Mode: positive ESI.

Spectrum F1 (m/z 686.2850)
86.0962;5 C5H12N+
105.0165;12
127.0386;9 C6H7O3+
145.0483;9 C6H9O4+
167.0680;4
231.0483;14
249.0595;42 C9H13O8+
250.0661;7
284.0966;7 C9H18NO9+
287.0361;11
289.0568;6
352.1587;100 C14H26NO9+
353.1614;12
357.1161;75 C16H21O9+
358.1214;4
Interpretation: Likely formula C14H22O9 ([2M+NH4]+, ion C28H48NO18+). Another ion of the same compound would help confirm this. Confidence 0.88. RT 1.8 min.

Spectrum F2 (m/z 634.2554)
105.0192;21
108.0446;5 C6H6NO+
124.0375;6
127.0404;9
136.0781;6
145.0503;19
153.0145;5
159.0282;7 C6H7O5+
162.0535;8 C9H8NO2+
163.0581;8
167.0623;6
177.0445;8
207.0608;5
231.0514;8
249.0626;33 C12H11NO5+•
250.0655;6
265.1565;9
266.1592;5 C11H24NO6+
274.0969;6
289.0910;6 C12H17O8+
291.1054;12
324.1095;24
326.0861;8 C14H16NO8+
326.1436;100 C12H24NO9+
327.1501;19
328.0908;5
331.1026;57 C14H19O9+
357.0196;5
Interpretation: Tentative composition C24H44NO18+. Another ion of the same compound would help confirm this. Confidence 0.55. RT 1.4 min.

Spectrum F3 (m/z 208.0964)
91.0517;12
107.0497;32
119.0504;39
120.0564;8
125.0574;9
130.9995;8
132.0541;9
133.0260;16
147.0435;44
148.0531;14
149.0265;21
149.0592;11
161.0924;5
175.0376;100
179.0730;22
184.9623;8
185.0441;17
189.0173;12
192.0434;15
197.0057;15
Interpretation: The ion is C11H14NO3+. RT 1.9 min.

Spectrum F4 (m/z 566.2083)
147.0440;7 C9H7O2+
175.0394;21 C10H7O3+
207.0638;100 C11H11O4+
208.0670;11
369.1194;7
387.1323;14
409.1101;6
Interpretation: Likely Sibiricose A1, COc1cc(C=CC(=O)OCC2OC(OC3(CO)OC(CO)C(O)C3O)C(O)C(O)C2O)cc(OC)c1O or a close isomer (C23H32O15, [M+NH4]+). Confidence 0.82. RT 1.9 min.
Candidates for C23H32O15 [M+NH4]+, with the chance of each: Sibiricose A1, COc1cc(C=CC(=O)OCC2OC(OC3(CO)OC(CO)C(O)C3O)C(O)C(O)C2O)cc(OC)c1O 22% | Sibiricose A6, COc1cc(C=CC(=O)OC2C(O)C(CO)OC2(CO)OC2OC(CO)C(O)C(O)C2O)cc(OC)c1O 10% | something else 68%

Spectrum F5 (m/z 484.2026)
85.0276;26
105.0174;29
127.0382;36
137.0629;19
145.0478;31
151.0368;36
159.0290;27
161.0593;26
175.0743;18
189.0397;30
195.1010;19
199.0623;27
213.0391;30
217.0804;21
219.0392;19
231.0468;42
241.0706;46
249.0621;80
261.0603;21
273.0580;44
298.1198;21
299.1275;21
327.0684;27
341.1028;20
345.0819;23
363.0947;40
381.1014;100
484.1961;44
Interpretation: By mass alone: 105.0174 C3H5O4+, 85.0276 C4H5O2+. RT 2.1 min.

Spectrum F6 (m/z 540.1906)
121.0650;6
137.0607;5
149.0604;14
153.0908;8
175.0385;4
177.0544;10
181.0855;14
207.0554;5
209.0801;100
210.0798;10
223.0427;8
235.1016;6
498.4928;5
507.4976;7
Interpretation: By mass alone: 153.0908 C9H13O2+, 121.0650 C8H9O+. RT 2.2 min.

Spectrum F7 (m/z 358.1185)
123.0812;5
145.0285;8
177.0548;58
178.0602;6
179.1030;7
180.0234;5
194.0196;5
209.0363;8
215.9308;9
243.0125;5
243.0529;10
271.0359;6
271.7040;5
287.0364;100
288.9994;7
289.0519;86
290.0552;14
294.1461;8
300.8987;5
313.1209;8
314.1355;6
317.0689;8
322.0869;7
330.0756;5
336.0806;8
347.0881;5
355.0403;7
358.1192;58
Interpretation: Tentative formulas, best first: C21H16N3O3+, score 0.10. RT 1.8 min.

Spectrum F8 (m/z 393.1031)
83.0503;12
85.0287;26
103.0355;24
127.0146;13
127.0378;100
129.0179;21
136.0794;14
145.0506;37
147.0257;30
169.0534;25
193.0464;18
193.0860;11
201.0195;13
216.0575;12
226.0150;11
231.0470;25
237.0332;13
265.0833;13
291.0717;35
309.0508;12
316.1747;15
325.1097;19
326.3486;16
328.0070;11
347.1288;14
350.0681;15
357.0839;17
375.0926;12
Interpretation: Precursor loses H2O to 375.0926. By mass alone: 145.0506 C7H5N4+, 129.0179 C5H5O4+, 85.0287 C4H5O2+. RT 2.4 min.

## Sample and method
Source: Citrus sinensis
Mass spectrometer: maXis 4G
Study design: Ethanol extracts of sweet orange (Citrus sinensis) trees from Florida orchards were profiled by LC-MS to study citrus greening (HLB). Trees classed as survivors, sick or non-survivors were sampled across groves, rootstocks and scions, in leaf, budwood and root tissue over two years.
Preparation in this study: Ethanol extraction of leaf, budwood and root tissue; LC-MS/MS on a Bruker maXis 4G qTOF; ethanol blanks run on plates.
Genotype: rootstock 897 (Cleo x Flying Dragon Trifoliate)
Material: Budwood
Disease rating: 1
Setting: orchard grove
Strain: Ruby Red scion
Extract: ethanol
Study: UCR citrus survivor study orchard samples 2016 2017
